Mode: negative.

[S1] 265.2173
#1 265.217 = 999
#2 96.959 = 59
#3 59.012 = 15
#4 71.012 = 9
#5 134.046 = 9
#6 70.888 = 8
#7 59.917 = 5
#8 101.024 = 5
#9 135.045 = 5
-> Best ion formula, uncertain: C17H29O2-. Energy setting: 27.5.

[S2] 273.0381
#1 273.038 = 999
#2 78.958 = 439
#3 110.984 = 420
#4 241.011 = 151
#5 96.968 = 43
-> Ion C7H14O9P-, likely [M-H]- of C7H15O9P; structure open. Energy setting: 27.5.

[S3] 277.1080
#1 197.097 = 999 = C14H13O- loss of CH4O4
#2 277.108 = 403 = C15H17O5- (precursor)
#3 215.107 = 118 = C14H15O2- loss of CH2O3
#4 145.029 = 82
#5 198.100 = 81
#6 179.086 = 64 = C14H11- loss of CH6O5
#7 169.101 = 30
#8 157.065 = 25
#9 164.047 = 21
-> Ion C15H17O5-, likely [M-H]- of C15H18O5; structure open. Likely class: Prenol lipids. Energy setting: 27.5.

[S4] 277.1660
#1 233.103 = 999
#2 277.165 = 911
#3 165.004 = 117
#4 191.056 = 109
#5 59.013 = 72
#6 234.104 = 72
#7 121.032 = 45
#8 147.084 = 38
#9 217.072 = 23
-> Candidate ion formulas, none certain: C13H25O6- 0.84. Top candidate: [M-H]- of C13H26O6. Under C13H25O6-: fragment formulas: 233.103 C10H17O6-, 191.056 C7H11O6-, 59.013 C2H3O2-. Energy setting: 27.5.

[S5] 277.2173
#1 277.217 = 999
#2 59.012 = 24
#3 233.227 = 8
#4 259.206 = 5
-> The ion is C18H29O2-. Energy setting: 27.5.

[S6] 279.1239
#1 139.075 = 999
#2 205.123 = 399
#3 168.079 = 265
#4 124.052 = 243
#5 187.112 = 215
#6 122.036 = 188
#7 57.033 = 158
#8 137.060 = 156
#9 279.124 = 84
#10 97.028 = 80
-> Small ions: 124.052 C5H6N3O-, 122.036 C5H4N3O-. Energy setting: 27.5.

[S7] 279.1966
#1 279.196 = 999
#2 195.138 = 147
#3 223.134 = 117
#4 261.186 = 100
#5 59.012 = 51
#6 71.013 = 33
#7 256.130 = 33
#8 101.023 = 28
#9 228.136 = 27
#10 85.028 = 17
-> Losses from the precursor: H2O to 261.186, C4H8 to 223.134. Energy setting: 27.5.

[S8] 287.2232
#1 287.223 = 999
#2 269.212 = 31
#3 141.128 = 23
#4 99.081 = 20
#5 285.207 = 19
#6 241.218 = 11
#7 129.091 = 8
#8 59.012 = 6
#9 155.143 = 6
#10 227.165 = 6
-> Losses from the precursor: H2O to 269.212, CH2O2 to 241.218. Energy setting: 27.5.

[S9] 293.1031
#1 213.092 = 999 = C14H13O2- loss of CH4O4
#2 161.024 = 868 = C9H5O3-
#3 231.102 = 506 = C14H15O3- loss of CH2O3
#4 293.105 = 159 = C15H17O6- (precursor)
#5 89.023 = 147
#6 59.013 = 104
#7 71.013 = 104
#8 158.037 = 97
#9 198.068 = 91
#10 176.011 = 84
-> Ion C15H17O6-, likely [M-H]- of C15H18O6; structure open. Energy setting: 27.5.

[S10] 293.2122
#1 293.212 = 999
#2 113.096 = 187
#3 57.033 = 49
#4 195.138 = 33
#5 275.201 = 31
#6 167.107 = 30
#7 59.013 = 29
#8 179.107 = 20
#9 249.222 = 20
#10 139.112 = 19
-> Losses from the precursor: H2O to 275.201, CO2 to 249.222. Energy setting: 27.5.

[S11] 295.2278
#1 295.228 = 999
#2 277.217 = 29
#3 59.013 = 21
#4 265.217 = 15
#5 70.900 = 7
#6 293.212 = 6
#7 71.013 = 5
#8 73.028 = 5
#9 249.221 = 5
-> Losses from the precursor: H2O to 277.217, CH2O to 265.217. Energy setting: 27.5.

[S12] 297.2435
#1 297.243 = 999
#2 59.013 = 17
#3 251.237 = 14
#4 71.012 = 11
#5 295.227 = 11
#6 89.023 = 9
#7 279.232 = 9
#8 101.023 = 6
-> The ion is C18H33O3-. Energy setting: 27.5.

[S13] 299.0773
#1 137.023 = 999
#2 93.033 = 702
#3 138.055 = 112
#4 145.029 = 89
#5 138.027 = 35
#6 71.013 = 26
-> Candidate ion formulas, none certain: C14H11N4O4- 0.08. Energy setting: 27.5.

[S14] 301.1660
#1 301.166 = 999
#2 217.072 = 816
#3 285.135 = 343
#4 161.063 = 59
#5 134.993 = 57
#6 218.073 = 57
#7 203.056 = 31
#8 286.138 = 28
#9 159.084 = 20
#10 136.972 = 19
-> Candidate ion formulas, none certain: C15H25O6- 0.44. Energy setting: 27.5.

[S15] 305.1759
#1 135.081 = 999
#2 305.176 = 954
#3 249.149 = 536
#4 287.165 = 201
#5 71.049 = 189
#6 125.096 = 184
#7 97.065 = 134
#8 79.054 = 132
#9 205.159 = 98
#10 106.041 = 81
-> Losses from the precursor: H2O to 287.165. Small ions: 106.041 C5H4N3-. Energy setting: 27.5.

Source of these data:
Source given for the study: Catalpa ovata
Instrument: Q Exactive
Study: Reference metabolome of Catalpa ovata, several tissues, redundant spectra removed
